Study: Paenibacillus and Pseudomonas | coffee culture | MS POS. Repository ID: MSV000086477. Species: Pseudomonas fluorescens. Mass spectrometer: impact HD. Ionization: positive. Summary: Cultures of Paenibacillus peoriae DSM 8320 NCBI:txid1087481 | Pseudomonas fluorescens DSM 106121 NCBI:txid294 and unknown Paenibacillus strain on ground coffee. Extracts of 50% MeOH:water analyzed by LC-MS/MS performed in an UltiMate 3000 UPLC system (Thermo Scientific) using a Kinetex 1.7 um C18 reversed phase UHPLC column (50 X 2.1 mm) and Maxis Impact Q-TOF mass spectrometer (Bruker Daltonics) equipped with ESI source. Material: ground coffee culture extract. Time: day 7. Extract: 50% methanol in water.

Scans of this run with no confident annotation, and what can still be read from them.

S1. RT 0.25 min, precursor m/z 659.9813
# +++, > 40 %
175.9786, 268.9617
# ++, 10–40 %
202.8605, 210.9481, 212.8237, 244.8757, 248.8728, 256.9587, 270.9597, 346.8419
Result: Reads as inorganic or metal-containing ion. Confidence 0.80.

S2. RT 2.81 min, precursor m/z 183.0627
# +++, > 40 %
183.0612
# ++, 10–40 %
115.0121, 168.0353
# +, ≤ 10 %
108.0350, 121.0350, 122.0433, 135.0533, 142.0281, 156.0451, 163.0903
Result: Not annotated.

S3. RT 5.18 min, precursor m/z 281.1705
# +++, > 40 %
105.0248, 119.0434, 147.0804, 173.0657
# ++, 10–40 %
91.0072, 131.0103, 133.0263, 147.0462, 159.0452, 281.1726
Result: No annotation.

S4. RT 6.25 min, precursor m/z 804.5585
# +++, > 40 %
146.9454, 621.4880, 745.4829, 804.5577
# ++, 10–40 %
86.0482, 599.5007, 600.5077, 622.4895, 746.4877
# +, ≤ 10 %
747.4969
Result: Best ion formula, uncertain: C44H80NNaO8P+. Class: Glycerophospholipids. Confidence 0.82.
Annotated peaks: 804.5577 = C44H80NNaO8P+ (precursor); 747.4969 = C41H73NaO8P+; 745.4829 = C41H71NaO8P+; 146.9454 = CHNaO5P+
